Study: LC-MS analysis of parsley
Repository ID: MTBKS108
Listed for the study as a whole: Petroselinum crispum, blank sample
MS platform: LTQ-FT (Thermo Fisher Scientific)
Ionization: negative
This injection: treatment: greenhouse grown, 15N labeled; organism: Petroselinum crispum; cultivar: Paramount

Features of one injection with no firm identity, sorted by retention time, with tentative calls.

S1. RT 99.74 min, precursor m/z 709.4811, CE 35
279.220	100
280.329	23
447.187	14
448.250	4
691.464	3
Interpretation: Best ion formula, uncertain: C40H70O8P-. This scan alone may not settle the call.

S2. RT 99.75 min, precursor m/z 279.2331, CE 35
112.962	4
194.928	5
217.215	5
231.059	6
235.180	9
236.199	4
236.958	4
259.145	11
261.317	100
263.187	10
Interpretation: Ion formula C18H31O2-; adduct and structure open. This scan alone may not settle the call. Some main peaks are unassigned, so the spectrum may be mixed.

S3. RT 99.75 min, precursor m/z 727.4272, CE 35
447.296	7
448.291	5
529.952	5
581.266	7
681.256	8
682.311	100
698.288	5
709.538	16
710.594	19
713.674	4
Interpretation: Best ion formula, uncertain: C38H63O13-. Another ion of the same compound would help confirm this. Some main peaks are unassigned, so the spectrum may be mixed.

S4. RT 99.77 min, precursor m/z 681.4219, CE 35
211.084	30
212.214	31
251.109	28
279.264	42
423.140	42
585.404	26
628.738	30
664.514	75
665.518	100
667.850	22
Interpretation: Best ion formula, uncertain: C37H61O11-. This scan alone may not settle the call. Some main peaks are unassigned, so the spectrum may be mixed.

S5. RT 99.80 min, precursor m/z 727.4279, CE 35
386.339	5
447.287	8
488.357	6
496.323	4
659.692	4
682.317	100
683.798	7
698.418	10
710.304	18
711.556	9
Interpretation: Best ion formula, uncertain: C38H63O13-. Another ion of the same compound would help confirm this. Some main peaks are unassigned, so the spectrum may be mixed.

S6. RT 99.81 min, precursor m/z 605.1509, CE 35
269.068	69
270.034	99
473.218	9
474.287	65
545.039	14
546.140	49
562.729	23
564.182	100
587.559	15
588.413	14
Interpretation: Best ion formula, uncertain: C28H29O15-. Some main peaks are unassigned, so the spectrum may be mixed.

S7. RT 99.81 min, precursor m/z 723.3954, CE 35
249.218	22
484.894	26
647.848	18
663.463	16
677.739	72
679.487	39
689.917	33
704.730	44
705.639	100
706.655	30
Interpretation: Best ion formula, uncertain: C38H59O13-. Some main peaks are unassigned, so the spectrum may be mixed.

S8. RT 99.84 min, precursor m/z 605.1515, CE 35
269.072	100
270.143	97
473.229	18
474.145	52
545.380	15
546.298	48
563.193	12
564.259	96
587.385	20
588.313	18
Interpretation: Best ion formula, uncertain: C28H29O15-. This scan alone may not settle the call. Some main peaks are unassigned, so the spectrum may be mixed.

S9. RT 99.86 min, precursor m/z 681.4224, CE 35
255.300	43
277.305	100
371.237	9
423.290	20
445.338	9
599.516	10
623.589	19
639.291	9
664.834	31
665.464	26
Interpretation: Best ion formula, uncertain: C37H61O11-. This scan alone may not settle the call. Some main peaks are unassigned, so the spectrum may be mixed.

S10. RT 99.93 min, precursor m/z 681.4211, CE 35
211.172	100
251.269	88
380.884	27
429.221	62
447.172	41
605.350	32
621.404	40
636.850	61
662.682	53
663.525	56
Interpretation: Best ion formula, uncertain: C37H61O11-. This scan alone may not settle the call. Some main peaks are unassigned, so the spectrum may be mixed.

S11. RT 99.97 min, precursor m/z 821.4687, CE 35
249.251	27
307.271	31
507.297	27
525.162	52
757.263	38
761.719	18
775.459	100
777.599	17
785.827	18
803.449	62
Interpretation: Best ion formula, uncertain: C44H69O14-.

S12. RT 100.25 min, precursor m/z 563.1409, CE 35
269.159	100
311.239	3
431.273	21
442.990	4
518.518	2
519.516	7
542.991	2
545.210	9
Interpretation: Best ion formula, uncertain: C26H27O14-.

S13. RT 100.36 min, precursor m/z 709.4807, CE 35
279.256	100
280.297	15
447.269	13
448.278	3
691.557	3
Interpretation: Best ion formula, uncertain: C40H70O8P-. This scan alone may not settle the call. Some main peaks are unassigned, so the spectrum may be mixed.

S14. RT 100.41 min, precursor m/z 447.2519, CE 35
279.270	100 [C19H35O-]
Interpretation: Best ion formula, uncertain: C22H40O7P-. This scan alone may not settle the call. Confidence 0.71.
Chance of each structure for C22H41O7P [M-H]-: CCCCCC=CCC=CCCCCCCCC(=O)OCC(O)COP(=O)(O)OC, p=0.22; not listed, p=0.78

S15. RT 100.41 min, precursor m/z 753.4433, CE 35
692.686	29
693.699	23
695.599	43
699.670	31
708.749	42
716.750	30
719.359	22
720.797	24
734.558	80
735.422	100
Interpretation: Best ion formula, uncertain: C40H65O13-. This scan alone may not settle the call. Some main peaks are unassigned, so the spectrum may be mixed.

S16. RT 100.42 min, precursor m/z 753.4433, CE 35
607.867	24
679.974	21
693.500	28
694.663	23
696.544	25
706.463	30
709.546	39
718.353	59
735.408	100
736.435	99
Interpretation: Best ion formula, uncertain: C40H65O13-. This scan alone may not settle the call. Some main peaks are unassigned, so the spectrum may be mixed.

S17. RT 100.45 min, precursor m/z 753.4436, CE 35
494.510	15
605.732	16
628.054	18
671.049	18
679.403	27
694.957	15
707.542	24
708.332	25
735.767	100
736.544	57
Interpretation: Best ion formula, uncertain: C40H65O13-. Some main peaks are unassigned, so the spectrum may be mixed.

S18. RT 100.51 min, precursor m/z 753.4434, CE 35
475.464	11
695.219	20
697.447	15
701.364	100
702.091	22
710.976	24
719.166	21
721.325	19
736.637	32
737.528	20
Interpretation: Best ion formula, uncertain: C40H65O13-. This scan alone may not settle the call. Some main peaks are unassigned, so the spectrum may be mixed.

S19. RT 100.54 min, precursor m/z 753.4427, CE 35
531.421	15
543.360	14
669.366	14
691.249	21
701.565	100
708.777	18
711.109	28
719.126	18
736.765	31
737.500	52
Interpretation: Best ion formula, uncertain: C40H65O13-. Some main peaks are unassigned, so the spectrum may be mixed.

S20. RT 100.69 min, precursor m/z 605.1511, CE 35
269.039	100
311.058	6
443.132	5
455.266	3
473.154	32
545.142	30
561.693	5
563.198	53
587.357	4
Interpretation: Ion formula C28H29O15-; adduct and structure open. This scan alone may not settle the call. Some main peaks are unassigned, so the spectrum may be mixed.

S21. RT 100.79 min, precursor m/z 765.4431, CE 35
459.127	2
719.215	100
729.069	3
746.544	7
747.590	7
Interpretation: Best ion formula, uncertain: C41H65O13-. This scan alone may not settle the call. Some main peaks are unassigned, so the spectrum may be mixed.

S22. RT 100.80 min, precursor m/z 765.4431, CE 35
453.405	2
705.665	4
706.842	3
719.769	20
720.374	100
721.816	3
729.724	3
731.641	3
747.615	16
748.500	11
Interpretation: Best ion formula, uncertain: C41H65O13-. This scan alone may not settle the call.

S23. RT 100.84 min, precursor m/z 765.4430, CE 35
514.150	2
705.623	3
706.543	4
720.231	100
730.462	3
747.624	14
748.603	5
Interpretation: Best ion formula, uncertain: C41H65O13-. Some main peaks are unassigned, so the spectrum may be mixed.

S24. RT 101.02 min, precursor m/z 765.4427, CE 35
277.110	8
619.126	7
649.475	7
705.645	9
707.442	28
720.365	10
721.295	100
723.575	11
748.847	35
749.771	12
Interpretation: Best ion formula, uncertain: C41H65O13-. This scan alone may not settle the call. Some main peaks are unassigned, so the spectrum may be mixed.

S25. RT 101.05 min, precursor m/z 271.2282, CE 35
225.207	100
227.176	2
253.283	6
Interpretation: Best ion formula, uncertain: C16H31O3-. This scan alone may not settle the call. Some main peaks are unassigned, so the spectrum may be mixed.

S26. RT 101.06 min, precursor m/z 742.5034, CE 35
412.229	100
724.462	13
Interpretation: Candidate ion formulas, none certain: C47H68NO6- (score 0.33, explains 64%).

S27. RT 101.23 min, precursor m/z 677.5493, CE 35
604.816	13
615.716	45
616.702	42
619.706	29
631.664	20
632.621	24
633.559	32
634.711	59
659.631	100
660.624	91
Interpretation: Reads as inorganic or metal-containing ion. Confidence 0.65.

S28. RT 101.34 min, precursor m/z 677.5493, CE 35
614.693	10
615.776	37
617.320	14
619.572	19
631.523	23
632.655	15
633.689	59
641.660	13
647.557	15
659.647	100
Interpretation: Reads as inorganic or metal-containing ion. Confidence 0.65.

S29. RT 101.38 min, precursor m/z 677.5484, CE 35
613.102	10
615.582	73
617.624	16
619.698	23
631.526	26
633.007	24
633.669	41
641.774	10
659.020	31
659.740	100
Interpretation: Reads as inorganic or metal-containing ion. Confidence 0.65.

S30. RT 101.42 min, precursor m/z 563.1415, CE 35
269.154	100 [C18H21O2-]
311.197	3
431.176	19
443.231	4
501.679	2
518.898	3
519.568	8
544.600	3
545.586	8
Interpretation: Likely formula C26H28O14 ([M-H]-, ion C26H27O14-). This scan alone may not settle the call. Confidence 0.75.
Chance of each structure for C26H28O14 [M-H]-: Apiin, O=c1cc(-c2ccc(O)cc2)oc2cc(OC3OC(CO)C(O)C(O)C3OC3OCC(O)(CO)C3O)cc(O)c12, p=0.24; O=c1cc(-c2ccc(O)cc2)oc2cc(OC3OC(CO)C(OC4OCC(O)(CO)C4O)C(O)C3O)cc(O)c12, p=0.04; O=c1cc(-c2ccc(OC3OC(CO)C(OC4OC(CO)C(O)C4O)C(O)C3O)cc2)oc2cc(O)cc(O)c12, p=0.03; not listed, p=0.69

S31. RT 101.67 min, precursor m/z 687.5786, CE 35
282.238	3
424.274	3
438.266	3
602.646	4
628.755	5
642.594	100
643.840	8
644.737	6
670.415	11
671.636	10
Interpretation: Reads as inorganic or metal-containing ion. This scan alone may not settle the call. Confidence 0.78.

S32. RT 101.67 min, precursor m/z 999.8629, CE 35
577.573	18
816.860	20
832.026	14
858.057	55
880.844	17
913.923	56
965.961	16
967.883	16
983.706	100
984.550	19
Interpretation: Best ion formula, uncertain: C63H115O8-. This scan alone may not settle the call. Some main peaks are unassigned, so the spectrum may be mixed.

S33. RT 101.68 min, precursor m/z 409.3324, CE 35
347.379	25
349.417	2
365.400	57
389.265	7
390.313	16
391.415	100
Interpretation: Best ion formula, uncertain: C25H45O4-. This scan alone may not settle the call. Some main peaks are unassigned, so the spectrum may be mixed.

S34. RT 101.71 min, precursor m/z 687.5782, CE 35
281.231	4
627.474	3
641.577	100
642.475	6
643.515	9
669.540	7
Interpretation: Reads as inorganic or metal-containing ion. This scan alone may not settle the call. Confidence 0.78.
